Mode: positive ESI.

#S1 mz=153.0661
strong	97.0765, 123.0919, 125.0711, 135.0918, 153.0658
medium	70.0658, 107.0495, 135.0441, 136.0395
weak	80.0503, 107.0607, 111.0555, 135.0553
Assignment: The ion is C7H9N2O2+. RT = 0.9 min

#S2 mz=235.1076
strong	60.0451 [C2H6NO+], 108.0560, 120.0810 [C8H10N+], 207.1114
medium	87.0558 [C3H7N2O+], 91.0547 [C7H7+], 144.0810 [C10H10N+], 162.0913 [C10H12NO+], 171.0918 [C11H11N2+]
weak	164.1185, 189.1016
Assignment: [M+H]+ of C12H14N2O3; a weak lead is CYCLO(-PHE-SER), O=C1NC(Cc2ccccc2)C(=O)NC1CO or something close to it. (p = 0.53). RT = 1.0 min.
Ranked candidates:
53% CYCLO(-PHE-SER), O=C1NC(Cc2ccccc2)C(=O)NC1CO as [M+H]+
10% Ser-phe, NC(CO)C(=O)NC(Cc1ccccc1)C(=O)O as [M+H-H2O]+
37% something else

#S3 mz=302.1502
strong	70.0658 [C4H8N+], 98.0604 [C5H8NO+], 136.0758 [C8H10NO+], 261.1235 [C14H17N2O3+]
medium	107.0497 [C7H7O+], 139.0867 [C7H11N2O+], 155.0816 [C7H11N2O2+], 233.1296 [C13H17N2O2+], 302.1539 [C16H20N3O3+ (precursor)]
Assignment: Tentative composition C16H20N3O3+. (p = 0.51). RT = 1.0 min

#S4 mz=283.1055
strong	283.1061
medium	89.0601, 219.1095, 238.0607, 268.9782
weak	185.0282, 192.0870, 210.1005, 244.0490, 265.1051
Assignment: The ion is C14H16N2NaO3+. Another ion of the same compound would help confirm this. RT = 1.0 min

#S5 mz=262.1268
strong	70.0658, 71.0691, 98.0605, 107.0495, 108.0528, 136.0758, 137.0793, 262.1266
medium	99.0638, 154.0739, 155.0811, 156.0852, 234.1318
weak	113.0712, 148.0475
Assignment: cyclo(tyrosyl-prolyl), O=C1NC(Cc2ccc(O)cc2)C(=O)N2CCCC12 or a close isomer (C14H16N2O3, [M+H]+). What was isolated is the M+1 isotope of that ion. (p = 0.93). RT = 1.1 min

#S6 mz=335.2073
strong	178.1228 [C11H16NO+], 221.1650 [C13H21N2O+]
medium	108.0810 [C7H10N+], 136.0759 [C8H10NO+], 249.1599 [C14H21N2O2+]
weak	318.1817 [C17H24N3O3+]
Assignment: Tentative composition C17H27N4O3+. (p = 0.76). RT = 1.2 min

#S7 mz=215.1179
strong	95.0245 [C4H3N2O+], 113.0349, 187.1230 [C12H15N2+], 215.1178 [C13H15N2O+ (precursor)]
medium	113.0710 [C5H9N2O+], 121.0398 [C6H5N2O+], 170.0965 [C12H12N+], 197.1075 [C13H13N2+]
weak	160.1123 [C11H14N+]
Assignment: The ion is C13H15N2O+. (p = 0.99). RT = 1.3 min

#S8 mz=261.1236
strong	70.0658 [C4H8N+], 98.0605 [C5H8NO+], 107.0495 [C7H7O+], 120.0810 [C8H10N+], 136.0758 [C8H10NO+], 220.0799, 261.1231 [C14H17N2O3+ (precursor)]
medium	68.0502 [C4H6N+], 86.0606 [C4H8NO+], 154.0738, 155.0816 [C7H11N2O2+], 187.1232 [C12H15N2+], 215.1181 [C13H15N2O+], 219.0766 [C11H11N2O3+], 233.1284 [C13H17N2O2+]
weak	113.0711 [C5H9N2O+], 147.0440 [C9H7O2+]
Assignment: Likely cyclo(tyrosyl-prolyl), O=C1NC(Cc2ccc(O)cc2)C(=O)N2CCCC12 or a close isomer (C14H16N2O3, [M+H]+). Likely class: Carboxylic acids and derivatives. (p = 0.85). RT = 1.3 min.
Ranked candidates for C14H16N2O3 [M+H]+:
85% cyclo(tyrosyl-prolyl), O=C1NC(Cc2ccc(O)cc2)C(=O)N2CCCC12
15% something else

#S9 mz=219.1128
strong	120.0811 [C8H10N+], 160.0507
medium	128.0582, 146.0966 [C10H12N+], 152.0341, 159.0663, 160.0754 [C10H10NO+], 174.0916 [C11H12NO+], 191.1163, 201.0655, 203.1426
weak	84.0812 [C5H10N+], 86.0604 [C4H8NO+], 190.0859 [C11H12NO2+]
Assignment: Tentative composition C12H15N2O2+. (p = 0.51). RT = 1.3 min

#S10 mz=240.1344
strong	82.0657 [C5H8N+], 109.0764 [C6H9N2+], 127.0868 [C6H11N2O+], 196.1207 [C10H16N2O2+•], 240.1346 [C11H18N3O3+ (precursor)]
medium	110.0604 [C6H8NO+], 128.0708 [C6H10NO2+], 151.1232 [C9H15N2+], 153.0660 [C7H9N2O2+], 195.1131 [C10H15N2O2+], 196.1442 [C10H18N3O+], 197.1285 [C10H17N2O2+]
weak	198.0874 [C8H12N3O3+]
Assignment: Tentative composition C11H18N3O3+. (p = 0.64). RT = 1.3 min

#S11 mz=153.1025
strong	153.1023 [C8H13N2O+ (precursor)]
medium	68.0501 [C4H6N+], 70.0658 [C4H8N+], 86.0969 [C5H12N+], 125.0710 [C6H9N2O+], 136.0395, 138.0787 [C7H10N2O+•]
weak	59.9294, 69.0452 [C3H5N2+], 69.0705 [C5H9+], 70.9423, 80.0497 [C5H6N+], 82.0655 [C5H8N+], 83.0609 [C4H7N2+], 84.0448 [C4H6NO+], 84.0812 [C5H10N+], 85.0765 [C4H9N2+], 97.0763 [C5H9N2+], 107.0495 [C7H7O+], 107.0859, 108.0529, 110.0841, 111.0442, 111.0558 [C5H7N2O+], 111.0919 [C6H11N2+], 111.9685, 123.0914 [C7H11N2+], 124.1123, 125.0970, 125.1072 [C7H13N2+], 126.1279, 129.9788, 135.0914 [C8H11N2+], 136.1118
Assignment: Likely formula C8H12N2O ([M+H]+, ion C8H13N2O+). (p = 0.77). RT = 1.3 min

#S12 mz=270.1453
strong	70.0658 [C4H8N+], 86.0969 [C5H12N+], 252.0768
medium	115.0870 [C5H11N2O+], 130.0656 [C9H8N+], 156.1021 [C8H14NO2+], 182.1174 [C10H16NO2+], 219.1369, 225.1598
weak	57.0706 [C4H9+], 115.0503 [C4H7N2O2+], 141.1020 [C7H13N2O+], 242.1876
Assignment: Tentative composition C12H20N3O4+. (p = 0.51). RT = 1.3 min

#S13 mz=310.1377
strong	217.2406, 292.1268 [C12H19N3NaO4+], 310.1396 [C12H21N3NaO5+ (precursor)]
medium	86.0970 [C5H12N+], 127.0477 [C3H8N2NaO2+], 128.0702 [C6H10NO2+], 156.1021 [C8H14NO2+], 183.0921, 217.2138, 222.1219 [C9H17N3NaO2+], 287.1212, 303.3273
weak	58.9325, 74.0968 [C4H12N+], 87.0986, 269.0883
Assignment: Tentative composition C12H21N3NaO5+. A better scan would help confirm this. (p = 0.81). RT = 1.4 min

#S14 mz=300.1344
strong	70.0658 [C4H8N+], 130.0653 [C9H8N+], 139.0867 [C7H11N2O+], 155.0815 [C7H11N2O2+], 157.0761 [C10H9N2+], 167.0817 [C8H11N2O2+], 175.0867 [C10H11N2O+], 185.0710 [C11H9N2O+], 254.1289 [C15H16N3O+], 282.1236 [C16H16N3O2+], 300.1346 [C16H18N3O3+ (precursor)]
medium	74.0971 [C4H12N+], 113.0712 [C5H9N2O+], 120.0808 [C8H10N+], 125.0709 [C6H9N2O+], 146.0600 [C9H8NO+], 150.0785, 158.0602 [C10H8NO+], 179.0816 [C9H11N2O2+], 227.1396
Assignment: [M+H]+ of C16H17N3O3; a weak lead is O=C1C2CC3(O)c4ccccc4NC3N2C(=O)C2CCCN12 or something close to it. Likely class: Indoles and derivatives. (p = 0.53). RT = 1.5 min.
Ranked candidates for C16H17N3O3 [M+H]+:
53% O=C1C2CC3(O)c4ccccc4NC3N2C(=O)C2CCCN12
47% something else

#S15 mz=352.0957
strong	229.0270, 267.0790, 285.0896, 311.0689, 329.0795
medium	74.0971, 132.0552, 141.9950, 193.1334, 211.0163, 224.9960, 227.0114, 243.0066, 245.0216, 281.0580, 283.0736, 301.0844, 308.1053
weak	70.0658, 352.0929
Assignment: Probably not a sample metabolite as such: iron adduct ion, FeC14H22N3O4+. A better scan would help confirm this. (p = 0.87). RT = 1.5 min

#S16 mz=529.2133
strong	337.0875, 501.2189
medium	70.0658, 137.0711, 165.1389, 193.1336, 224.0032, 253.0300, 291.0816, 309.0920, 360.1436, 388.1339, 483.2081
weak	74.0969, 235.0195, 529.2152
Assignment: Neutral losses: CO to 501.2189. Low-mass fragments fit 165.1389 C10H17N2+, 137.0711 C7H9N2O+. Formula: undetermined. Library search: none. RT = 1.5 min

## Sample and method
Species: Bacillus subtilis
Run details: treatment: sulfadimethoxine
Project: ChemProp2-Xenobiotic Metabolism
